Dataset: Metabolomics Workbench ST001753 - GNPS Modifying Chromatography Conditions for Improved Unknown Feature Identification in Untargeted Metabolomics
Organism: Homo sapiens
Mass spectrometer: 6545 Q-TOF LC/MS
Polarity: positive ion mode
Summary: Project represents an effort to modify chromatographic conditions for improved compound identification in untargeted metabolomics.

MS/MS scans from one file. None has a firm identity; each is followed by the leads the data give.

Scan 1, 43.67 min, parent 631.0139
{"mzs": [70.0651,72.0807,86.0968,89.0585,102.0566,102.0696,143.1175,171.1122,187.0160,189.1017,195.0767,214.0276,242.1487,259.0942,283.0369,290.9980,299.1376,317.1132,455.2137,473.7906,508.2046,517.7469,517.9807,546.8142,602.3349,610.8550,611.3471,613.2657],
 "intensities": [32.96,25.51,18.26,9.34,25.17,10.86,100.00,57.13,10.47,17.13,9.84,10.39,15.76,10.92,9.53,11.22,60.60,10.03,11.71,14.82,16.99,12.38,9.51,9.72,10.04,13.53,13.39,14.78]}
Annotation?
By mass alone: 89.0585 C4H9O2+, 86.0968 C5H12N+, 72.0807 C4H10N+, 70.0651 C4H8N+. Commonly read as 86.0968 (leucine or isoleucine immonium), 70.0651 (proline immonium), though other structures fit.

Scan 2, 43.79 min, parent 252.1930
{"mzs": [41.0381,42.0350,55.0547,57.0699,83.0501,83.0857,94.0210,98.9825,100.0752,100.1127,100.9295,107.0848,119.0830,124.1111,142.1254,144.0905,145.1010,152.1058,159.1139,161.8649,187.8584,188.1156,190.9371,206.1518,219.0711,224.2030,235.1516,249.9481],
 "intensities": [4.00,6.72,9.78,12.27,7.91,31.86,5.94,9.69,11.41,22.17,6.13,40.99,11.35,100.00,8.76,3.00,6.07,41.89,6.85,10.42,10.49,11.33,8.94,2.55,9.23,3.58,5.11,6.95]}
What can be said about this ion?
By mass alone: 100.1127 C6H14N+, 83.0857 C6H11+, 57.0699 C4H9+, 55.0547 C4H7+.

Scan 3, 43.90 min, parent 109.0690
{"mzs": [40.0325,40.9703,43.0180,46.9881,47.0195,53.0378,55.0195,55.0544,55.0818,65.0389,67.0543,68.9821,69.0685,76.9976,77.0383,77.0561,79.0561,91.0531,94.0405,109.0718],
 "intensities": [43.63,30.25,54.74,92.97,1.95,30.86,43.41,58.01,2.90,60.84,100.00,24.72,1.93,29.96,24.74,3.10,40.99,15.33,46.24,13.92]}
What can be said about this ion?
No confident match or formula.

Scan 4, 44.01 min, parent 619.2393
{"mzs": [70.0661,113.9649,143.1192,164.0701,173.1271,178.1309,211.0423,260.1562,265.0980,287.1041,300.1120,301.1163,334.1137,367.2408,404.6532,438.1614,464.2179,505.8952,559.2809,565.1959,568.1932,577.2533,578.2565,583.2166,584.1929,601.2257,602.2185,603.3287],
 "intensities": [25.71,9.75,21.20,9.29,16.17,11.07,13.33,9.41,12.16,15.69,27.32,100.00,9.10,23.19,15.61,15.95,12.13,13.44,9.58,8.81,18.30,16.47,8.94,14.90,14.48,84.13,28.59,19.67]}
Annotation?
Ranked ion formulas (unconfirmed): C32H35N4O9+ 0.15. Neutral losses: H2O to 601.2257, 2 H2O to 583.2166. By mass alone: 70.0661 C4H8N+. Commonly read as 70.0661 (proline immonium), though other structures fit.

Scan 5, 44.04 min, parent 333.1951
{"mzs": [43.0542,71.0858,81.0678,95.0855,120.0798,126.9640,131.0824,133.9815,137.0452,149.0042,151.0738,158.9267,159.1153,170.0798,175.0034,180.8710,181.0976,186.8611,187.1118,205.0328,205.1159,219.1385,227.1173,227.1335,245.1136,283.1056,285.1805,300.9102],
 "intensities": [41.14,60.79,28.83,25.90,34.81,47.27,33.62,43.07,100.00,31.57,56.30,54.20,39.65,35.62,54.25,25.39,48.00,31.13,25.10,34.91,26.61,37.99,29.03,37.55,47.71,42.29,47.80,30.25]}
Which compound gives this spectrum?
By mass alone: 95.0855 C7H11+, 71.0858 C5H11+, 43.0542 C3H7+.

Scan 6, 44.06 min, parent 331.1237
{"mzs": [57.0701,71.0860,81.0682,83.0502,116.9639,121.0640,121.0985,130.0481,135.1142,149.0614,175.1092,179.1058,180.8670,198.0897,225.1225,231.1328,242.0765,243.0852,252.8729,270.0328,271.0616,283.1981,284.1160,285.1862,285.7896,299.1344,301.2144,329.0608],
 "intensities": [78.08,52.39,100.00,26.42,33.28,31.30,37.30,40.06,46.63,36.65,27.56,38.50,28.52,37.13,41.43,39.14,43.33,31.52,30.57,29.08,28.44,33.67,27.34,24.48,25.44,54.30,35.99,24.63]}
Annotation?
By mass alone: 83.0502 C5H7O+, 71.0860 C5H11+, 57.0701 C4H9+.

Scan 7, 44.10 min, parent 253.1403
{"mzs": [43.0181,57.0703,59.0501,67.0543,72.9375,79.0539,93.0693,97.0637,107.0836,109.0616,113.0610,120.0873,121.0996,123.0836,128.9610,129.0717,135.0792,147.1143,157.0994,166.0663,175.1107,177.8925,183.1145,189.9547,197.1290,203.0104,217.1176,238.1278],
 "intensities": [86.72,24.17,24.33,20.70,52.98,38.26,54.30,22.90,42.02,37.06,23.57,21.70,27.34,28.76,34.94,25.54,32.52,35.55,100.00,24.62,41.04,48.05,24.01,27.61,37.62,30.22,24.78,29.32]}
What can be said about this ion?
Neutral losses: 2 H2O to 217.1176. By mass alone: 67.0543 C5H7+, 59.0501 C3H7O+, 57.0703 C4H9+, 43.0181 C2H3O+.

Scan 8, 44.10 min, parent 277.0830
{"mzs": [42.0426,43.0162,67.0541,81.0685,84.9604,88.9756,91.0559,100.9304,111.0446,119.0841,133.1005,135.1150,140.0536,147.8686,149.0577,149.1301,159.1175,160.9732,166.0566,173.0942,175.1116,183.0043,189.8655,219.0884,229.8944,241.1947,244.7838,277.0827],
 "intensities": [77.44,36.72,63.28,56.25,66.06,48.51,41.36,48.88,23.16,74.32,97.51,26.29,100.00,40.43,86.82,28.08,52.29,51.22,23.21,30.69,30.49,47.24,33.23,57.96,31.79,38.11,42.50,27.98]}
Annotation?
By mass alone: 133.1005 C10H13+, 111.0446 C6H7O2+, 67.0541 C5H7+.

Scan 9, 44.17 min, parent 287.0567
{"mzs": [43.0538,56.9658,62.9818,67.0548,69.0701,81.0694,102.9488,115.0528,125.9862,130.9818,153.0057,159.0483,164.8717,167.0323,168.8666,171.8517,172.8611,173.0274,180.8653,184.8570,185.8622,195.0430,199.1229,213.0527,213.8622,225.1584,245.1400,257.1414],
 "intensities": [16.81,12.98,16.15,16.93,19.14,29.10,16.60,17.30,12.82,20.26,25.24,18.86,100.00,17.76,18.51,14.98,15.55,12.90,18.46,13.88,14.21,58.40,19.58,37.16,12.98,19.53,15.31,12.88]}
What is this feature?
By mass alone: 81.0694 C6H9+, 69.0701 C5H9+, 67.0548 C5H7+, 43.0538 C3H7+.

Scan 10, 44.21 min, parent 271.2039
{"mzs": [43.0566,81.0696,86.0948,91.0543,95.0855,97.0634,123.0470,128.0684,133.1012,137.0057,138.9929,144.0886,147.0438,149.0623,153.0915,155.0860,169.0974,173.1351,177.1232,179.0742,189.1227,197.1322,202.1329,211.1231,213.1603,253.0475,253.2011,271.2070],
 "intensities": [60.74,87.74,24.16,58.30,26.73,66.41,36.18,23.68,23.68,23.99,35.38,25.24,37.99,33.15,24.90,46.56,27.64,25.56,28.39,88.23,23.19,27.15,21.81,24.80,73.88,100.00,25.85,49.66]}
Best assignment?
By mass alone: 133.1012 C10H13+, 95.0855 C7H11+, 91.0543 C7H7+, 81.0696 C6H9+. Commonly read as 91.0543 (benzyl or tropylium), though other structures fit.

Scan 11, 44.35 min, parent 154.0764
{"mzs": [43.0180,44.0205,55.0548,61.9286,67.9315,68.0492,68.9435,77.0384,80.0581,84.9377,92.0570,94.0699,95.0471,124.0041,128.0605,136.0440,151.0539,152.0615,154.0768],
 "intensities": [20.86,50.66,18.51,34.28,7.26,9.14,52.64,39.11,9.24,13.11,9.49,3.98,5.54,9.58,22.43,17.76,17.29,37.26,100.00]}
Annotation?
By mass alone: 77.0384 C6H5+.

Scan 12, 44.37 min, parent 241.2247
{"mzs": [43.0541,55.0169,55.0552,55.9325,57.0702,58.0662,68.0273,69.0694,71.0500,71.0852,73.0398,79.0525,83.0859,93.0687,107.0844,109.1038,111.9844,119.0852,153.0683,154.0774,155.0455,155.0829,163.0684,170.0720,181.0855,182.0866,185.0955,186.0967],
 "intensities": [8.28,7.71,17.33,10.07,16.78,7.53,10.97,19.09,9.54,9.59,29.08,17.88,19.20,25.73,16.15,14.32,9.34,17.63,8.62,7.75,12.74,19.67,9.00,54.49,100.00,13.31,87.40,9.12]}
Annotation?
By mass alone: 55.0169 C3H3O+.

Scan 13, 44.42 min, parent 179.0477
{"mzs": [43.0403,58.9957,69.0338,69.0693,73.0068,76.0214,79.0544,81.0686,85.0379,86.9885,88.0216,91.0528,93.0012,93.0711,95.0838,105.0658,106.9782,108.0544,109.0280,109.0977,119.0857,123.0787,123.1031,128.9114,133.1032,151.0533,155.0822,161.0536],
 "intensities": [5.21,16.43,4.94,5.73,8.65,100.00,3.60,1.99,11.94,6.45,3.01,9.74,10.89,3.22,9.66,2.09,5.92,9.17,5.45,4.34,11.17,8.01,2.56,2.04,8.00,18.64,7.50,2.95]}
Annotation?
[M+H]+ of C5H10N2O3S; a weak lead is Cys-gly, NC(CS)C(=O)NCC(=O)O or something close to it. Class: Carboxylic acids and derivatives. (p = 0.62).
Candidates for C5H10N2O3S [M+H]+, with the chance of each: Cys-gly, NC(CS)C(=O)NCC(=O)O: 0.62; none of these: 0.38
Peak assignments: 58.9957 = C2H3S+; 69.0338 = C4H5O+; 69.0693 = C5H9+; 76.0214 = C2H6NS+; 93.0012 = C2H5O2S+; 151.0533 = C4H11N2O2S+

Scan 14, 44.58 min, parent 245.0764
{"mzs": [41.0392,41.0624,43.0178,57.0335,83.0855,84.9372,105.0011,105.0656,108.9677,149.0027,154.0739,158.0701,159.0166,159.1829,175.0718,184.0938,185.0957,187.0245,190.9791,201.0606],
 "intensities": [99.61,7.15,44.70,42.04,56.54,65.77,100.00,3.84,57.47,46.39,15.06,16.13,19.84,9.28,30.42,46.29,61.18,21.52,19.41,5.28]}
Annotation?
By mass alone: 83.0855 C6H11+, 57.0335 C3H5O+, 43.0178 C2H3O+, 41.0392 C3H5+.

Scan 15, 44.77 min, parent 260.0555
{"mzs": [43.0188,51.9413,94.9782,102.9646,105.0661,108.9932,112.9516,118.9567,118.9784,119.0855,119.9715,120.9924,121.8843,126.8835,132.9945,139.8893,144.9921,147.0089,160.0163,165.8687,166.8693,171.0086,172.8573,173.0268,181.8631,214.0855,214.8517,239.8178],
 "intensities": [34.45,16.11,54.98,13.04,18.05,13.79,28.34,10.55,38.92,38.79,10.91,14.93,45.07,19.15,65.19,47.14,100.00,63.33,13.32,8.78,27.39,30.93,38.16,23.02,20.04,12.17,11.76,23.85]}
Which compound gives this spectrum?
By mass alone: 43.0188 C2H3O+.

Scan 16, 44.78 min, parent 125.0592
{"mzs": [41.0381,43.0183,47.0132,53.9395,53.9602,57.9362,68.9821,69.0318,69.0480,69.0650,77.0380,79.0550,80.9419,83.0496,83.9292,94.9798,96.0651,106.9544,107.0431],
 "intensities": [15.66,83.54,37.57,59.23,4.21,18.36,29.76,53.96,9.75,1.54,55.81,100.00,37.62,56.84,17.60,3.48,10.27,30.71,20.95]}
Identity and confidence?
Likely formula C7H8O2 ([M+H]+, ion C7H9O2+). (p = 0.73).
Candidates for C7H8O2 [M+H]+, with the chance of each: 2-Acetyl-5-methylfuran, CC(=O)c1ccc(C)o1: 0.07; 2-Furylacetone, CC(=O)Cc1ccco1: 0.05; none of these: 0.88
Peak assignments: 41.0381 = C3H5+; 43.0183 = C2H3O+; 47.0132 = CH3O2+; 77.0380 = C6H5+; 79.0550 = C6H7+; 83.0496 = C5H7O+

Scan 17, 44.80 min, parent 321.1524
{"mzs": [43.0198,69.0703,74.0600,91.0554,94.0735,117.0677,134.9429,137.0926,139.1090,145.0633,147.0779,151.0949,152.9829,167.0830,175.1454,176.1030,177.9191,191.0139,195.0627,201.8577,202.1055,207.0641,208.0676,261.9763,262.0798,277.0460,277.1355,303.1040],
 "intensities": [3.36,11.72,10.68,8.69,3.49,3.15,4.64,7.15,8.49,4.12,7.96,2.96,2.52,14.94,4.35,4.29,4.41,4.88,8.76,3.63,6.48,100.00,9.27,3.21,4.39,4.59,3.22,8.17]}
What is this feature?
By mass alone: 74.0600 C3H8NO+, 69.0703 C5H9+.

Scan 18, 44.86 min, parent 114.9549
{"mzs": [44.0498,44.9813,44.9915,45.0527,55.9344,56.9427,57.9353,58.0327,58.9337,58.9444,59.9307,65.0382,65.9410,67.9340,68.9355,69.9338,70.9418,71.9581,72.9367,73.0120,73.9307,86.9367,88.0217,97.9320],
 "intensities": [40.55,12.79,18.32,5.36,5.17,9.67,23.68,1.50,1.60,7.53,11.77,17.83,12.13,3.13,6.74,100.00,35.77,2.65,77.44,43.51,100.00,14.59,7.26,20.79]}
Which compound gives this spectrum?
Reads as inorganic or metal-containing ion. (p = 0.80)

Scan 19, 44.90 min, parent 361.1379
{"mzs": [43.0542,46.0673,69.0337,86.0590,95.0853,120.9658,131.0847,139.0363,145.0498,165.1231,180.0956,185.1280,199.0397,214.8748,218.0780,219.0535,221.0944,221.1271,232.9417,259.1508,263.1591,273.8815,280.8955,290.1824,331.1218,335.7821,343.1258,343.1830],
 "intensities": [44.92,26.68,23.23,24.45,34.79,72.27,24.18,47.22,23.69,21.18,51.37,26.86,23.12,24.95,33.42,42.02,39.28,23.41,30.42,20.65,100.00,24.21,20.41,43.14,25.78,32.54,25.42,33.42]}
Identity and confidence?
Neutral losses: H2O to 343.1258, H3PO4 to 263.1591. By mass alone: 95.0853 C7H11+, 86.0590 C4H8NO+, 43.0542 C3H7+.
